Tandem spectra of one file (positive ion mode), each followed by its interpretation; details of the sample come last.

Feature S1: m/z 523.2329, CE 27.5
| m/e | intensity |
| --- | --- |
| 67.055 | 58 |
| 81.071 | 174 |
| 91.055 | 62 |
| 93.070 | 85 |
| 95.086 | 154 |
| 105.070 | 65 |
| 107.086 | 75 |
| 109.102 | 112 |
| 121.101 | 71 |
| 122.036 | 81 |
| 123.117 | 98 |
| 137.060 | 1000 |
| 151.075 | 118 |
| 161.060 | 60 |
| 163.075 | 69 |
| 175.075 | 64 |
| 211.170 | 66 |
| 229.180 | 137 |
Best ion formula, uncertain: C30H35O8+. Estimated probability 0.78.
Peak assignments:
67.055: C5H7+
81.071: C6H9+
91.055: C7H7+
93.070: C7H9+
95.086: C7H11+
105.070: C8H9+
107.086: C8H11+
109.102: C8H13+
121.101: C9H13+
123.117: C9H15+
137.060: C8H9O2+
151.075: C9H11O2+
161.060: C10H9O2+
163.075: C10H11O2+
175.075: C11H11O2+
211.170: C13H23O2+
229.180: C13H25O3+

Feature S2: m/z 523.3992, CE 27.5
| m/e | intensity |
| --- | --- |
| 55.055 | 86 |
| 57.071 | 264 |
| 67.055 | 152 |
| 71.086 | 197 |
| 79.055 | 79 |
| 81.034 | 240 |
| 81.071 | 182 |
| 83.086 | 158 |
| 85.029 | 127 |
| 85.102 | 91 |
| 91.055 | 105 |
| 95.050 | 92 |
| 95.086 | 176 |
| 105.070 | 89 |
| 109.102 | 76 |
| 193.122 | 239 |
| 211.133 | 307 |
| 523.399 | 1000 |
Best ion formula, uncertain: C31H55O6+. Estimated probability 0.81.
Peak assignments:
55.055: C4H7+
57.071: C4H9+
67.055: C5H7+
71.086: C5H11+
79.055: C6H7+
81.034: C5H5O+
81.071: C6H9+
83.086: C6H11+
85.029: C4H5O2+
85.102: C6H13+
91.055: C7H7+
95.050: C6H7O+
95.086: C7H11+
105.070: C8H9+
109.102: C8H13+
193.122: C12H17O2+
211.133: C12H19O3+
523.399: C31H55O6+ (precursor)

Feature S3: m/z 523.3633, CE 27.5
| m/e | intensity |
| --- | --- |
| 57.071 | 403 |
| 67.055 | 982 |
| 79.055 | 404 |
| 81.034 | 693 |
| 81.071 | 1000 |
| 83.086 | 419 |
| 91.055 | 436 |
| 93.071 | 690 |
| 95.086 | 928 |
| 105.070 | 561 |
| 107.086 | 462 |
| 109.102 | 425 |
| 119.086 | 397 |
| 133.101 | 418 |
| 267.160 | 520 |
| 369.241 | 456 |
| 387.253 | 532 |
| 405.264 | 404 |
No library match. No confident formula. Low-mass fragments fit 133.101 C10H13+, 119.086 C9H11+, 109.102 C8H13+, 107.086 C8H11+, 105.070 C8H9+, 95.086 C7H11+, 93.071 C7H9+, 83.086 C6H11+.

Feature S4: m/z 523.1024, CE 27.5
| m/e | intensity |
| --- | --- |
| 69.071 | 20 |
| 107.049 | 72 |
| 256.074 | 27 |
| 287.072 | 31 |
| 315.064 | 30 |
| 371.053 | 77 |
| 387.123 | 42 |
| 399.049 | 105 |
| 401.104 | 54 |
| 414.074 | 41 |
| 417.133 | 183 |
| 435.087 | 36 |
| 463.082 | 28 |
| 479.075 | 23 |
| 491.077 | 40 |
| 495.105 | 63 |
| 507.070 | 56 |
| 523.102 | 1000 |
Best ion formula, uncertain: C30H19O9+.

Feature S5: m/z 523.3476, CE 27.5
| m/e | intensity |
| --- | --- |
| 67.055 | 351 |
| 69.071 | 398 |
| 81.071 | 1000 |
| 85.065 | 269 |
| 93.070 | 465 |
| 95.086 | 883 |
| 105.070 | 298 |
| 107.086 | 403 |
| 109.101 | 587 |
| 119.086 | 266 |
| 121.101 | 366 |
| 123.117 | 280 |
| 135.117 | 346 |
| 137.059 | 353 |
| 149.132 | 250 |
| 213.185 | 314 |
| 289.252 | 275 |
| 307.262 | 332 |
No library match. Candidate ion formulas, none certain: C26H51O10+ (81% of fragment height). Top candidate: [M+H]+ of C26H50O10. Assuming C26H51O10+: fragment formulas: 213.185 C13H25O2+, 149.132 C11H17+, 137.059 C8H9O2+, 135.117 C10H15+, 123.117 C9H15+, 121.101 C9H13+, 119.086 C9H11+, 109.101 C8H13+, 107.086 C8H11+, 105.070 C8H9+, 95.086 C7H11+, 93.070 C7H9+, 85.065 C5H9O+, 81.071 C6H9+, 69.071 C5H9+, 67.055 C5H7+.

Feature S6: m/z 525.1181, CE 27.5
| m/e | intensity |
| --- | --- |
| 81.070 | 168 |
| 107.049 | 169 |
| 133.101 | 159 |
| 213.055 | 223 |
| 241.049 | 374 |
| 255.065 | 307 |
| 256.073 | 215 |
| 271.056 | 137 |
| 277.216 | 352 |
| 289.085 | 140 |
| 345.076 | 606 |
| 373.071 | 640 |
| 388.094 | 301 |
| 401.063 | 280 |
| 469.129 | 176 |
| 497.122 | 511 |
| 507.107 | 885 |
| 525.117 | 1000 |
Best ion formula, uncertain: C30H21O9+. Estimated probability 0.80.
Peak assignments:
81.070: C6H9+
107.049: C7H7O+
213.055: C13H9O3+
241.049: C14H9O4+
255.065: C15H11O4+
256.073: C15H12O4+•
345.076: C21H13O5+
373.071: C22H13O6+
388.094: C23H16O6+•
469.129: C28H21O7+ (C2O2 lost)
497.122: C29H21O8+ (CO lost)
507.107: C30H19O8+ (H2O lost)
525.117: C30H21O9+ (precursor)

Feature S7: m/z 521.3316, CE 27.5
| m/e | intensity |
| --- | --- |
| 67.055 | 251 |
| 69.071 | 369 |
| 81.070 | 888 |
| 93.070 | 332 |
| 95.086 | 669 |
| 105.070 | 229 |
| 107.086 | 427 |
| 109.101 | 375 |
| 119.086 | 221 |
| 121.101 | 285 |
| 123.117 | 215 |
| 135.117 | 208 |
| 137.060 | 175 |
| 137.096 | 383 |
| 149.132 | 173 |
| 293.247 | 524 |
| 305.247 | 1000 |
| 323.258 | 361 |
Ion C26H49O10+, likely [M+H]+ of C26H48O10; structure open. Estimated probability 0.75.
Peak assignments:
67.055: C5H7+
69.071: C5H9+
81.070: C6H9+
93.070: C7H9+
95.086: C7H11+
105.070: C8H9+
107.086: C8H11+
109.101: C8H13+
119.086: C9H11+
121.101: C9H13+
123.117: C9H15+
135.117: C10H15+
137.060: C8H9O2+
137.096: C9H13O+
149.132: C11H17+
293.247: C19H33O2+
323.258: C20H35O3+

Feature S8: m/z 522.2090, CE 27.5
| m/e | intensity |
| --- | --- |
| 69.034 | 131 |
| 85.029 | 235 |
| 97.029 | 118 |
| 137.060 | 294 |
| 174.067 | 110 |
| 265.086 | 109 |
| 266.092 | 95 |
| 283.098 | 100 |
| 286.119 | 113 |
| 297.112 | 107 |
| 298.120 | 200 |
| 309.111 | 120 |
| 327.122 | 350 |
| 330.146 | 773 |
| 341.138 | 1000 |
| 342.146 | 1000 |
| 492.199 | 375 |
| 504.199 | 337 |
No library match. Candidate ion formulas, none certain: C22H37NO11P+ (96% of fragment height); C27H33NNaO8+ (96% of fragment height). Precursor loses H2O to 504.199, CH2O to 492.199, C6H12O6 to 342.146. Low-mass fragments fit 97.029 C5H5O2+, 85.029 C4H5O2+.

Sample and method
Species named by the depositors: Lespedeza thunbergii subsp. Formosa
Acquired on: Q Exactive
Study: Reference metabolome of Lespedeza thunbergii subsp. Formosa, several tissues, redundant spectra removed
